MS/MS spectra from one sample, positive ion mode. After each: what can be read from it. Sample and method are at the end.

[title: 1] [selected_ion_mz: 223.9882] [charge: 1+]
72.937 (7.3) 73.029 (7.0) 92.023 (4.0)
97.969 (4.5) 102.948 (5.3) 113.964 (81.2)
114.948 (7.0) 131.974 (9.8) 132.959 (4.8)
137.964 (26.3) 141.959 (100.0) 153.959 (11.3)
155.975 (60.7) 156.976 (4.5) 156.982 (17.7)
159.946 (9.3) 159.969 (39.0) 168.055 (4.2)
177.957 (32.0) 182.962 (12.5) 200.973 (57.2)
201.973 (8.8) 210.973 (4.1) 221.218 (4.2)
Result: Likely inorganic or metal-containing ion. RT 27 s.

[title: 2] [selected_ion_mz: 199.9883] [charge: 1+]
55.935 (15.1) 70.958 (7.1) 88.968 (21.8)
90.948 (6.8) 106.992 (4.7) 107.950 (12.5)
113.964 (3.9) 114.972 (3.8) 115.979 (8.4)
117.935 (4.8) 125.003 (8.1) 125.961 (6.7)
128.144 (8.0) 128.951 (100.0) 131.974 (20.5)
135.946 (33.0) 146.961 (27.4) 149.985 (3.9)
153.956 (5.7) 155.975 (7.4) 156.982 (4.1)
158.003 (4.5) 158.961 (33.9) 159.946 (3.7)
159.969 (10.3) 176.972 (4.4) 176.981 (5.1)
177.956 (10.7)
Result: Likely inorganic or metal-containing ion. RT 5 s.

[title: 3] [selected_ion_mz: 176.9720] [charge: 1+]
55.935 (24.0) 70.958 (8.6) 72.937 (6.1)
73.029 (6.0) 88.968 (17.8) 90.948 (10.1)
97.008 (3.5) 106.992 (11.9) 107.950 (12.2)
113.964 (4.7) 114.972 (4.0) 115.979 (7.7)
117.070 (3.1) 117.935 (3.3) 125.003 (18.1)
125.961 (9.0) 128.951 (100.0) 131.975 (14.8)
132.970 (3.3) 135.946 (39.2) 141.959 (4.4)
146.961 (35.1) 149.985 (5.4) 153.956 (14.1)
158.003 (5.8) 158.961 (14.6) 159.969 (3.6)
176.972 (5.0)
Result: Likely inorganic or metal-containing ion. RT 6 s.

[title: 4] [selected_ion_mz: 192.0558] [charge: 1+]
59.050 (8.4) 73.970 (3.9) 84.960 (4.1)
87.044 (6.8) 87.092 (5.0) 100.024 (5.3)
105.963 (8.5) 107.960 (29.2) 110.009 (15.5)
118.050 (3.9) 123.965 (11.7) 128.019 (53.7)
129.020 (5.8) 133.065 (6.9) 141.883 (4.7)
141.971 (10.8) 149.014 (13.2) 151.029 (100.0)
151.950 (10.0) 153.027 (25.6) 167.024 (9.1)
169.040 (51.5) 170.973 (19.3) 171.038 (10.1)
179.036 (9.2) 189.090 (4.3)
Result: Best ion formula, uncertain: C7H11N3NaS+. Another ion of the same compound would help confirm this. Much of the strong signal is not assigned to this ion. RT 24 s.

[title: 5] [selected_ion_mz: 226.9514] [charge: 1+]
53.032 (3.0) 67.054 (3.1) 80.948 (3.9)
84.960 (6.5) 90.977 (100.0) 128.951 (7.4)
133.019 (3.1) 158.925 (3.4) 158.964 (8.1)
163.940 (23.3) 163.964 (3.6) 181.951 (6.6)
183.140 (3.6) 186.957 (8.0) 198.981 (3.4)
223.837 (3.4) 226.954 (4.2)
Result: Likely inorganic or metal-containing ion. RT 24 s.

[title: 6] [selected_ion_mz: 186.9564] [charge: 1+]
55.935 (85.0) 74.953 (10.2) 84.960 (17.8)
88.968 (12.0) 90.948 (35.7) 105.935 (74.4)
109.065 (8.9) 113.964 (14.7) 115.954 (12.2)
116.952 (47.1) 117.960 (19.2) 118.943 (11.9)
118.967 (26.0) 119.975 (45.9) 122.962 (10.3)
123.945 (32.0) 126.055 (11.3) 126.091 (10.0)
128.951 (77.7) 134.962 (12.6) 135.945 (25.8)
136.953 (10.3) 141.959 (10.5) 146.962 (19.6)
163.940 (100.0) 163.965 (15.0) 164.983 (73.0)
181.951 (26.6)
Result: Likely inorganic or metal-containing ion. RT 27 s.

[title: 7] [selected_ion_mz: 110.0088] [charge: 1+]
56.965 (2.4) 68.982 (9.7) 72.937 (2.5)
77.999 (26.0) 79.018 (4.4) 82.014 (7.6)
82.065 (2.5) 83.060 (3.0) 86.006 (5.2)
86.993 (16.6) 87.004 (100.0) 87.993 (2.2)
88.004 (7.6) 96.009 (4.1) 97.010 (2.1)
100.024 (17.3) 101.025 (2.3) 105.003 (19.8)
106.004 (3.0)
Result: Probably not a sample metabolite as such: magnesium adduct ion, MgC3H4NO2+. RT 5 s.

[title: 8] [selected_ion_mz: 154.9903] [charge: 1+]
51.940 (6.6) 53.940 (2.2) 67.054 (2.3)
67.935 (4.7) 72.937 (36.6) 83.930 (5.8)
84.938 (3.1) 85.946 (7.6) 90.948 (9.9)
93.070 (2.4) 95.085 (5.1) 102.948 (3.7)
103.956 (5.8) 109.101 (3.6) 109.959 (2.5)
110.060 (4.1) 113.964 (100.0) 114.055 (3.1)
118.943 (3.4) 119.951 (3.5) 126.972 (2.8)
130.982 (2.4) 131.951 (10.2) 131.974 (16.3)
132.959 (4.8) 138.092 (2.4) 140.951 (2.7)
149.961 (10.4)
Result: Likely inorganic or metal-containing ion. RT 21 s.

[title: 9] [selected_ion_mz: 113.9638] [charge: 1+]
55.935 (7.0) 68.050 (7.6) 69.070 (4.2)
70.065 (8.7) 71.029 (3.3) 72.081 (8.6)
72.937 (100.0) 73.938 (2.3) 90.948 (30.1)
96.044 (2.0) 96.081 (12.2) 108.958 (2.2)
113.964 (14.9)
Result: Probably not a sample metabolite as such: iron adduct ion, FeC2H4NO+. RT 17 s.

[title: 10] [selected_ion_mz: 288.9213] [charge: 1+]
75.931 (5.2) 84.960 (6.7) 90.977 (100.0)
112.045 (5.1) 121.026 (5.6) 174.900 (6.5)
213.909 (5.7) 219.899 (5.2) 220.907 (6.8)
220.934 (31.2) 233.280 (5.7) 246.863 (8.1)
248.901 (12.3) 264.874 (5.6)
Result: Likely inorganic or metal-containing ion. RT 28 s.

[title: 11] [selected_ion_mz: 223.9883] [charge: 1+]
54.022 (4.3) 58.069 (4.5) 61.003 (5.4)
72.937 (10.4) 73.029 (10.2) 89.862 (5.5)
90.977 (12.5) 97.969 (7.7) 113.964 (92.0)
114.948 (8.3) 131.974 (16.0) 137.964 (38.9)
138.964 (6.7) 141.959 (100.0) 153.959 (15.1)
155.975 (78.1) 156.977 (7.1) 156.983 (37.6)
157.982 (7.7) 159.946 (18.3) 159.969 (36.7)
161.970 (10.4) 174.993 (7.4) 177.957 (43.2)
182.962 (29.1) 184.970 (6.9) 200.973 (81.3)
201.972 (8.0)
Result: Likely inorganic or metal-containing ion. RT 17 s.

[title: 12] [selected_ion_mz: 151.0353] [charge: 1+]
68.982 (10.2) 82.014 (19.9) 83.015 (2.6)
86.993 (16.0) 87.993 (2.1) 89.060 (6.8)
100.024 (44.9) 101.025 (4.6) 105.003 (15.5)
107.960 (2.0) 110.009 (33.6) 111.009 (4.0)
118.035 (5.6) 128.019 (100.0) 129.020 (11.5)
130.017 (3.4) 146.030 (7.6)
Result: Probably not a sample metabolite as such: magnesium adduct ion, MgC5H7N2O2+. RT 15 s.

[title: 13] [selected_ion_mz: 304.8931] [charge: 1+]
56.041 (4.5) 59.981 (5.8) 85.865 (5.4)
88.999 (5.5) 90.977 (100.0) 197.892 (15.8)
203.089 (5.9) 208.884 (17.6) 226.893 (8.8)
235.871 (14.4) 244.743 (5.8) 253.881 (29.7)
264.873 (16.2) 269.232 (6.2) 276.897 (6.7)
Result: Likely inorganic or metal-containing ion. RT 7 s.

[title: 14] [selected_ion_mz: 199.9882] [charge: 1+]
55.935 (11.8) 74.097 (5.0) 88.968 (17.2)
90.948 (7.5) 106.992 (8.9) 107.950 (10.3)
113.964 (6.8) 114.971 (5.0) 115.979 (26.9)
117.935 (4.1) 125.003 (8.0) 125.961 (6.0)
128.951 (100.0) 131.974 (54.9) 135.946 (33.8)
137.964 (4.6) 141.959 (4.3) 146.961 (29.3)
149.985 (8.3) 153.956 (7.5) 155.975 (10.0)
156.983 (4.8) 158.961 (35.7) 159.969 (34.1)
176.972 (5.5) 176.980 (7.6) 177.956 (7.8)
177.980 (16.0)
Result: Likely inorganic or metal-containing ion. RT 26 s.

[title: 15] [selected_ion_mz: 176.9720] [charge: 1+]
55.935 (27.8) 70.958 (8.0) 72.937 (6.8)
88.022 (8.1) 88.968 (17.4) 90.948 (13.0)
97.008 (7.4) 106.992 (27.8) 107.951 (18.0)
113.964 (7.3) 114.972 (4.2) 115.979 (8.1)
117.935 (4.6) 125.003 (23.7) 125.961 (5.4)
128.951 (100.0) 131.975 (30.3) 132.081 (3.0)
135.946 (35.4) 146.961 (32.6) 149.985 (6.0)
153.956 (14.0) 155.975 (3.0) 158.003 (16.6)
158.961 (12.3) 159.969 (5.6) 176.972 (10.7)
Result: Likely inorganic or metal-containing ion. RT 26 s.

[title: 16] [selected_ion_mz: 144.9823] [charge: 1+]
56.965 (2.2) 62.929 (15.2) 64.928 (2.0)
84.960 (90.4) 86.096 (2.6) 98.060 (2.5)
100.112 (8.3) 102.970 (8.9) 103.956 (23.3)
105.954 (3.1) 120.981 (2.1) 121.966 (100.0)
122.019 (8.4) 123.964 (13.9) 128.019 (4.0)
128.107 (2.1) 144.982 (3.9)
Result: Likely inorganic or metal-containing ion. RT 25 s.

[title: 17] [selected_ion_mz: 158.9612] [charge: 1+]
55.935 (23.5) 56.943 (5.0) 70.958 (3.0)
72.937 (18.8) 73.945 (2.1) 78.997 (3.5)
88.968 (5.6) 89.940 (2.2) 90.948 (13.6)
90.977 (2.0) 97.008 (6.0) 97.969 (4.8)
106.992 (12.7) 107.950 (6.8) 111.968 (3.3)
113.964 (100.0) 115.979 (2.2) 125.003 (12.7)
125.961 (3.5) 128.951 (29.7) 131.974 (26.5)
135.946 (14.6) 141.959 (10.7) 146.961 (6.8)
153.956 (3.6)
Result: Likely inorganic or metal-containing ion. RT 25 s.

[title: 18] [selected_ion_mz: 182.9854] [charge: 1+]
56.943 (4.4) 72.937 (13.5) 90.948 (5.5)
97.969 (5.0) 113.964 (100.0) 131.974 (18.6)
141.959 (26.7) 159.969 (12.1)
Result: Likely inorganic or metal-containing ion. RT 24 s.

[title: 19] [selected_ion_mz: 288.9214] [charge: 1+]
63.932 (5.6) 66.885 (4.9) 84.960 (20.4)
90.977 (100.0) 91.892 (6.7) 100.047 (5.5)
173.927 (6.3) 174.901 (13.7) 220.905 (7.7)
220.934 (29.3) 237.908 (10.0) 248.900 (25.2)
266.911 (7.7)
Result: Likely inorganic or metal-containing ion. RT 17 s.

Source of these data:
Acquired on: Q Exactive
Sample: blank injection
Study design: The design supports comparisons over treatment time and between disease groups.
Data set: Untargeted Metabolomics Samples UCSD
